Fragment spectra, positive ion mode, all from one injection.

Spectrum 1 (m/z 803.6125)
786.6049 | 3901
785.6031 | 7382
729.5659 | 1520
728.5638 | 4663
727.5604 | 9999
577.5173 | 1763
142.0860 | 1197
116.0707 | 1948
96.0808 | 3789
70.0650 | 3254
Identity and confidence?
Precursor loses H2O to 785.6031. By mass alone: 116.0707 C5H10NO2+, 96.0808 C6H10N+, 70.0650 C4H8N+. Commonly read as 70.0650 (proline immonium), though other structures fit. Elutes at 19.5 min.

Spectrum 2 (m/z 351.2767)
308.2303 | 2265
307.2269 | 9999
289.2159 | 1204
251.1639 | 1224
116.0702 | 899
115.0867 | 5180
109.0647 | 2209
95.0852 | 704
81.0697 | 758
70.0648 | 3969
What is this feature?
By mass alone: 116.0702 C5H10NO2+, 115.0867 C5H11N2O+, 95.0852 C7H11+, 81.0697 C6H9+, 70.0648 C4H8N+. Commonly read as 70.0648 (proline immonium), though other structures fit. Elutes at 19.0 min.

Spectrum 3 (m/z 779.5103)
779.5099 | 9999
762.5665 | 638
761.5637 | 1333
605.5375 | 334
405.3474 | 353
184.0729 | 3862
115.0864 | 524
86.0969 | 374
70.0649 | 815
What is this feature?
By mass alone: 115.0864 C5H11N2O+, 86.0969 C5H12N+, 70.0649 C4H8N+. Commonly read as 70.0649 (proline immonium), though other structures fit. Elutes at 18.3 min.

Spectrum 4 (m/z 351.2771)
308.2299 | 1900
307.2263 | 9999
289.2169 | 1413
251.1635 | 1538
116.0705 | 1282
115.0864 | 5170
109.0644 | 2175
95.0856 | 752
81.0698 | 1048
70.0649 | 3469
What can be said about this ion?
By mass alone: 116.0705 C5H10NO2+, 115.0864 C5H11N2O+, 95.0856 C7H11+, 81.0698 C6H9+, 70.0649 C4H8N+. Commonly read as 70.0649 (proline immonium), though other structures fit. Elutes at 19.0 min.

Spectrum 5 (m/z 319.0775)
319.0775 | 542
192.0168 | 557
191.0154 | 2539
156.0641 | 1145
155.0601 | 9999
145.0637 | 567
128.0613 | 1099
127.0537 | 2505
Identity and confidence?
Tentative composition C20H15O2S+. Some main peaks are unassigned, so the spectrum may be mixed. Elutes at 15.7 min.

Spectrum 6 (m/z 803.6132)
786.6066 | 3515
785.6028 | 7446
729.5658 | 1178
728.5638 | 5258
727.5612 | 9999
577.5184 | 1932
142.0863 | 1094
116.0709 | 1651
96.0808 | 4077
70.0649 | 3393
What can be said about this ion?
Precursor loses H2O to 785.6028. By mass alone: 116.0709 C5H10NO2+, 96.0808 C6H10N+, 70.0649 C4H8N+. Commonly read as 70.0649 (proline immonium), though other structures fit. Elutes at 19.6 min.

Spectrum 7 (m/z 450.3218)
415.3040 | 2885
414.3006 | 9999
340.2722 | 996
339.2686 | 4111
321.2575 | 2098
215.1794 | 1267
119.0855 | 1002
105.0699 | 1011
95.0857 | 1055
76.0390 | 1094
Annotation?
Glycoursodeoxycholic acid, CC(CCC(=O)NCC(=O)O)C1CCC2C3C(O)CC4CC(O)CCC4(C)C3CCC12C or a close isomer (C26H43NO5, [M+H]+). Class: Steroids and steroid derivatives. This scan alone may not settle the call. Elutes at 13.5 min.
Chance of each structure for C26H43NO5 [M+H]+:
- 0.18 Glycoursodeoxycholic acid, CC(CCC(=O)NCC(=O)O)C1CCC2C3C(O)CC4CC(O)CCC4(C)C3CCC12C
- 0.07 Glycohyodeoxycholic acid, CC(CCC(=O)NCC(=O)O)C1CCC2C3CC(O)C4CC(O)CCC4(C)C3CCC12C
- 0.07 glycodeoxycholic acid, CC(CCC(=O)NCC(=O)O)C1CCC2C3CCC4CC(O)CCC4(C)C3CC(O)C12C
- 0.68 none of these
Peaks:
- 76.0390 = C2H6NO2+
- 95.0857 = C7H11+
- 105.0699 = C8H9+
- 119.0855 = C9H11+
- 215.1794 = C16H23+
- 321.2575 = C24H33+
- 339.2686 = C24H35O+
- 414.3006 = C26H40NO3+

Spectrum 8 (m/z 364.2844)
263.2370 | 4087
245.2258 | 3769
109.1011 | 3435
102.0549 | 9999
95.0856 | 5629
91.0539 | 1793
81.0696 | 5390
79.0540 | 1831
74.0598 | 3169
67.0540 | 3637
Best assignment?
A weak lead: FA 18:2 amide of homoserine lactone, C22H37NO3, [M+H]+. Elutes at 17.3 min.
Peaks:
- 67.0540 = C5H7+
- 74.0598 = C3H8NO+
- 79.0540 = C6H7+
- 81.0696 = C6H9+
- 91.0539 = C7H7+
- 95.0856 = C7H11+
- 102.0549 = C4H8NO2+
- 109.1011 = C8H13+
- 245.2258 = C18H29+
- 263.2370 = C18H31O+

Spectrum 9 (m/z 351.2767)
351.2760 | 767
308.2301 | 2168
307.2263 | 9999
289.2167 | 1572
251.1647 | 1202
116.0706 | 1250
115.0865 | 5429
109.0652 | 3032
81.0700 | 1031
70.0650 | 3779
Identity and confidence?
By mass alone: 116.0706 C5H10NO2+, 115.0865 C5H11N2O+, 81.0700 C6H9+, 70.0650 C4H8N+. Commonly read as 70.0650 (proline immonium), though other structures fit. Elutes at 19.1 min.

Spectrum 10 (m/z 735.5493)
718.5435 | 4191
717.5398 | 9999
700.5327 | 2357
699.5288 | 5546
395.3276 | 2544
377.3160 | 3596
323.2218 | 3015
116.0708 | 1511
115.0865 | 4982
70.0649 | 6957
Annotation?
Precursor loses H2O to 717.5398, 2 H2O to 699.5288. By mass alone: 116.0708 C5H10NO2+, 115.0865 C5H11N2O+, 70.0649 C4H8N+. Commonly read as 70.0649 (proline immonium), though other structures fit. Elutes at 17.9 min.

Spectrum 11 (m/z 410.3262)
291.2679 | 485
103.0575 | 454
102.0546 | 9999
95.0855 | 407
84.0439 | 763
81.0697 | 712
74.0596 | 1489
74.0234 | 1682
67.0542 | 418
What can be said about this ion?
A weak lead: FA 20:1;O amide of homoserine lactone, C24H43NO4, [M+H]+. Elutes at 18.6 min.
Peaks:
- 67.0542 = C5H7+
- 74.0234 = C2H4NO2+
- 74.0596 = C3H8NO+
- 81.0697 = C6H9+
- 84.0439 = C4H6NO+
- 95.0855 = C7H11+
- 102.0546 = C4H8NO2+
- 291.2679 = C20H35O+

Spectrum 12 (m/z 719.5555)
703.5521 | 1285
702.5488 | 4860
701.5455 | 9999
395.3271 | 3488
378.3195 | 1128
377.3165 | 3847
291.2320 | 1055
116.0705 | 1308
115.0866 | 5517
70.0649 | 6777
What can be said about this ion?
Precursor loses H2O to 701.5455. Tentative formulas, best first: C42H75N2O7+ 0.66. Top candidate: [M+H]+ of C42H74N2O7. If C42H75N2O7+: fragments: 701.5455 C42H73N2O6+, 395.3271 C23H43N2O3+, 377.3165 C23H41N2O2+, 291.2320 C19H31O2+, 116.0705 C5H10NO2+, 115.0866 C5H11N2O+, 70.0649 C4H8N+. Elutes at 19.1 min.

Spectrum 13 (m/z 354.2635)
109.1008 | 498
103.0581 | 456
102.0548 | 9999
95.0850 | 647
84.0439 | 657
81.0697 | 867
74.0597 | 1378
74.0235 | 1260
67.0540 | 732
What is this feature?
A weak lead: FA 16:1;O amide of homoserine lactone, C20H35NO4, [M+H]+. Elutes at 15.8 min.
Peaks:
- 67.0540 = C5H7+
- 74.0235 = C2H4NO2+
- 74.0597 = C3H8NO+
- 81.0697 = C6H9+
- 84.0439 = C4H6NO+
- 95.0850 = C7H11+
- 102.0548 = C4H8NO2+
- 109.1008 = C8H13+

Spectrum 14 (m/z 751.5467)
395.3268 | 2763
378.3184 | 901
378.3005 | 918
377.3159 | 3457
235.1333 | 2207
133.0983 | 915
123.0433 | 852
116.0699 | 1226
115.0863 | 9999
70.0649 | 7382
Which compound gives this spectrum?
By mass alone: 116.0699 C5H10NO2+, 115.0863 C5H11N2O+, 70.0649 C4H8N+. Commonly read as 70.0649 (proline immonium), though other structures fit. Tentative formulas, best first: C42H75N2O9+ 0.08. Elutes at 17.8 min.

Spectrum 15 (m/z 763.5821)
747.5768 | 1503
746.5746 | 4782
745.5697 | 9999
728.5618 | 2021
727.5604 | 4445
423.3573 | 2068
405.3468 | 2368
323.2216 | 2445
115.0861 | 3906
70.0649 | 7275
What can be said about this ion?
Tentative composition C44H79N2O8+. Elutes at 19.0 min.
Peaks:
- 70.0649 = C4H8N+
- 115.0861 = C5H11N2O+
- 323.2216 = C19H31O4+
- 405.3468 = C25H45N2O2+
- 423.3573 = C25H47N2O3+
- 727.5604 = C44H75N2O6+
- 745.5697 = C44H77N2O7+

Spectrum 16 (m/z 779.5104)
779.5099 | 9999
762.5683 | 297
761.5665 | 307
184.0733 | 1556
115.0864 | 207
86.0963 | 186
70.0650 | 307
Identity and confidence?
By mass alone: 115.0864 C5H11N2O+, 86.0963 C5H12N+, 70.0650 C4H8N+. Commonly read as 70.0650 (proline immonium), though other structures fit. Elutes at 18.3 min.

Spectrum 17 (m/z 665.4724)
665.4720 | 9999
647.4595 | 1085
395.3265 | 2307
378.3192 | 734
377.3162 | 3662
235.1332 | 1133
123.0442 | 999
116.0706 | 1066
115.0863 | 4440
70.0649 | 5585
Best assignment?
Precursor loses H2O to 647.4595. Tentative formulas, best first: C37H65N2O8+ 0.58. Top candidate: [M+H]+ of C37H64N2O8. If C37H65N2O8+: fragment formulas: 647.4595 C37H63N2O7+, 395.3265 C23H43N2O3+, 377.3162 C23H41N2O2+, 235.1332 C14H19O3+, 123.0442 C7H7O2+, 116.0706 C5H10NO2+, 115.0863 C5H11N2O+, 70.0649 C4H8N+. Elutes at 16.1 min.

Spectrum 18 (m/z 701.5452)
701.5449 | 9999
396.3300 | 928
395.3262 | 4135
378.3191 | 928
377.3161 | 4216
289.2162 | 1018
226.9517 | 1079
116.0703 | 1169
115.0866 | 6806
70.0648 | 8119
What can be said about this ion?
By mass alone: 116.0703 C5H10NO2+, 115.0866 C5H11N2O+, 70.0648 C4H8N+. Commonly read as 70.0648 (proline immonium), though other structures fit. Tentative formulas, best first: C42H73N2O6+ 0.47. Elutes at 19.1 min.

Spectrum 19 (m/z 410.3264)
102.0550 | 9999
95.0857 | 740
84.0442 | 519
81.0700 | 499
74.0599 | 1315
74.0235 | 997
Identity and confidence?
A weak lead: FA 20:1;O amide of homoserine lactone, C24H43NO4, [M+H]+. Elutes at 18.6 min.
Peaks:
- 74.0235 = C2H4NO2+
- 74.0599 = C3H8NO+
- 81.0700 = C6H9+
- 84.0442 = C4H6NO+
- 95.0857 = C7H11+
- 102.0550 = C4H8NO2+

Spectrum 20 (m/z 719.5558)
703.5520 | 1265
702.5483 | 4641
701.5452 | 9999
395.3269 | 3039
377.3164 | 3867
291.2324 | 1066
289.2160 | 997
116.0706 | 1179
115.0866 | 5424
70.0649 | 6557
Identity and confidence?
Precursor loses H2O to 701.5452. By mass alone: 116.0706 C5H10NO2+, 115.0866 C5H11N2O+, 70.0649 C4H8N+. Commonly read as 70.0649 (proline immonium), though other structures fit. Tentative formulas, best first: C40H76N2NaO7+ 0.35. Elutes at 19.0 min.

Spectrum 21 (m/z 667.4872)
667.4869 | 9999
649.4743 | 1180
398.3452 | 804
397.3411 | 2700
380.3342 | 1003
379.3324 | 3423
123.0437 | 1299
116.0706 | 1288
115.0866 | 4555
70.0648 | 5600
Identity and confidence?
Precursor loses H2O to 649.4743. By mass alone: 116.0706 C5H10NO2+, 115.0866 C5H11N2O+, 70.0648 C4H8N+. Commonly read as 70.0648 (proline immonium), though other structures fit. Elutes at 17.0 min.

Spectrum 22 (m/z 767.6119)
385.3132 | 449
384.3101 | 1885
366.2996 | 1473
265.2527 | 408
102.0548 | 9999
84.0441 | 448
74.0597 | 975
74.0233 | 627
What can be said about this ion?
Tentative composition C44H83N2O8+. Another ion of the same compound would help confirm this. Elutes at 18.4 min.
Peaks:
- 74.0233 = C2H4NO2+
- 74.0597 = C3H8NO+
- 84.0441 = C4H6NO+
- 102.0548 = C4H8NO2+
- 265.2527 = C18H33O+
- 366.2996 = C22H40NO3+
- 384.3101 = C22H42NO4+

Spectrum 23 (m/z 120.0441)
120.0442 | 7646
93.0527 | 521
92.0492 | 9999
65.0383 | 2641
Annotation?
Likely 2-Aminobenzoic acid, Nc1ccccc1C(=O)O or a close isomer (C7H7NO2, [M+H-H2O]+). Elutes at 14.4 min.
Chance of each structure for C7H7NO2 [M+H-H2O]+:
- 0.24 2-Aminobenzoic acid, Nc1ccccc1C(=O)O
- 0.76 none of these
Peaks:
- 65.0383 = C5H5+
- 92.0492 = C6H6N+
- 120.0442 = precursor

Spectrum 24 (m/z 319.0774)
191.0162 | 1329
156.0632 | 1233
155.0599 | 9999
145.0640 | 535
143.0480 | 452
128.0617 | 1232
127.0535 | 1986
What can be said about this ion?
Tentative composition C20H15O2S+. Some main peaks are unassigned, so the spectrum may be mixed. Elutes at 15.4 min.

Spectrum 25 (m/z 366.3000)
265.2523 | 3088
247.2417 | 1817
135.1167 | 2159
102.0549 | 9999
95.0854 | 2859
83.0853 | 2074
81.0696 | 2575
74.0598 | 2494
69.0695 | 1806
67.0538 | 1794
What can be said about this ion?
A weak lead: FA 18:1 amide of homoserine lactone, C22H39NO3, [M+H]+. Elutes at 18.8 min.
Peaks:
- 67.0538 = C5H7+
- 69.0695 = C5H9+
- 74.0598 = C3H8NO+
- 81.0696 = C6H9+
- 83.0853 = C6H11+
- 95.0854 = C7H11+
- 102.0549 = C4H8NO2+
- 135.1167 = C10H15+
- 247.2417 = C18H31+
- 265.2523 = C18H33O+

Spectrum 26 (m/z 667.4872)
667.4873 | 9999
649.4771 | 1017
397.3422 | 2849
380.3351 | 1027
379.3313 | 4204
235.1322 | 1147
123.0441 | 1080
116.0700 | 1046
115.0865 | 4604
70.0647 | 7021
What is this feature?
Precursor loses H2O to 649.4771. By mass alone: 116.0700 C5H10NO2+, 115.0865 C5H11N2O+, 70.0647 C4H8N+. Commonly read as 70.0647 (proline immonium), though other structures fit. Tentative formulas, best first: C37H67N2O8+ 0.38. Elutes at 17.1 min.

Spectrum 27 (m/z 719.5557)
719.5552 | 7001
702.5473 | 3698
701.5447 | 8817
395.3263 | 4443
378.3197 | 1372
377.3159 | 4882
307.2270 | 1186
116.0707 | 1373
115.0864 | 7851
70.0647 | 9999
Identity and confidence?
Precursor loses H2O to 701.5447. By mass alone: 116.0707 C5H10NO2+, 115.0864 C5H11N2O+, 70.0647 C4H8N+. Commonly read as 70.0647 (proline immonium), though other structures fit. Tentative formulas, best first: C40H76N2NaO7+ 0.36. Elutes at 18.9 min.

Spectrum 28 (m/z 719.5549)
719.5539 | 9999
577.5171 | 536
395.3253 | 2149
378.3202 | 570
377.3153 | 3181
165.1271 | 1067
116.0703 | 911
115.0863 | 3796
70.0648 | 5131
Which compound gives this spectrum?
By mass alone: 116.0703 C5H10NO2+, 115.0863 C5H11N2O+, 70.0648 C4H8N+. Commonly read as 70.0648 (proline immonium), though other structures fit. Tentative formulas, best first: C42H75N2O7+ 0.13. Elutes at 18.7 min.

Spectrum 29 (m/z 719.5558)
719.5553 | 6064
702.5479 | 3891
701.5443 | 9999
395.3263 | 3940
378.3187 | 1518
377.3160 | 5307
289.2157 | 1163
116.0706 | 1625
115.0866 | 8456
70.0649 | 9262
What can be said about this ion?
Precursor loses H2O to 701.5443. By mass alone: 116.0706 C5H10NO2+, 115.0866 C5H11N2O+, 70.0649 C4H8N+. Commonly read as 70.0649 (proline immonium), though other structures fit. Tentative formulas, best first: C40H76N2NaO7+ 0.31. Elutes at 18.9 min.

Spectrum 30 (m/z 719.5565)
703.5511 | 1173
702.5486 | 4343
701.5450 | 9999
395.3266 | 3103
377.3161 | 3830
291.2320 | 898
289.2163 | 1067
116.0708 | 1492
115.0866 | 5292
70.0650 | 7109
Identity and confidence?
Precursor loses H2O to 701.5450. Tentative formulas, best first: C42H75N2O7+ 0.61. Top candidate: [M+H]+ of C42H74N2O7. If C42H75N2O7+: main product ions: 701.5450 C42H73N2O6+, 395.3266 C23H43N2O3+, 377.3161 C23H41N2O2+, 291.2320 C19H31O2+, 289.2163 C19H29O2+, 116.0708 C5H10NO2+, 115.0866 C5H11N2O+, 70.0650 C4H8N+. Elutes at 19.0 min.

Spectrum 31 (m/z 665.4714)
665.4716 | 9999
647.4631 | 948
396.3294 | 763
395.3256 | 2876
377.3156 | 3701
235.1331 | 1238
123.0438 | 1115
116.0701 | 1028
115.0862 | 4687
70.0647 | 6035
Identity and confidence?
Precursor loses H2O to 647.4631. By mass alone: 116.0701 C5H10NO2+, 115.0862 C5H11N2O+, 70.0647 C4H8N+. Commonly read as 70.0647 (proline immonium), though other structures fit. Elutes at 16.1 min.

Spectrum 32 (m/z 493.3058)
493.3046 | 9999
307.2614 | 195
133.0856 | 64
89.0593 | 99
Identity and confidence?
Tentative composition C30H41N2O4+. This scan alone may not settle the call. Elutes at 19.0 min.

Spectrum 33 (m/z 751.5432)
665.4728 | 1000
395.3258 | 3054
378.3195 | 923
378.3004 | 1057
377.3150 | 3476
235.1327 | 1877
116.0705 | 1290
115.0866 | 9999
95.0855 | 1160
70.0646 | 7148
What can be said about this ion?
By mass alone: 116.0705 C5H10NO2+, 115.0866 C5H11N2O+, 95.0855 C7H11+, 70.0646 C4H8N+. Commonly read as 70.0646 (proline immonium), though other structures fit. Tentative formulas, best first: C42H75N2O9+ 0.20. Elutes at 17.7 min.

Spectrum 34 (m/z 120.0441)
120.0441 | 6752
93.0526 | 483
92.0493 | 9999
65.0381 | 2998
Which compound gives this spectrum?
Likely 2-Aminobenzoic acid, Nc1ccccc1C(=O)O or a close isomer (C7H7NO2, [M+H-H2O]+). Elutes at 14.4 min.
Chance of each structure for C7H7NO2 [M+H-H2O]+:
- 0.24 2-Aminobenzoic acid, Nc1ccccc1C(=O)O
- 0.76 none of these
Peaks:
- 65.0381 = C5H5+
- 92.0493 = C6H6N+
- 120.0441 = precursor

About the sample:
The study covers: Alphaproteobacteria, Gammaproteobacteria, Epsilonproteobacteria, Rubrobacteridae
Instrument: maXis
Study design: Sixty difficult-to-grow marine and terrestrial bacterial strains from four phyla were cultivated and their intracellular metabolomes profiled by LC-MS/MS. The aim was to compare metabolic potential across strains and phyla and pre-select promising producers of novel natural products. The design has one extract per strain and no treatment groups.
Extract: acetone extract of biomass
Method: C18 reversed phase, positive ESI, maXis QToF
Material: bacterial cells
Dataset: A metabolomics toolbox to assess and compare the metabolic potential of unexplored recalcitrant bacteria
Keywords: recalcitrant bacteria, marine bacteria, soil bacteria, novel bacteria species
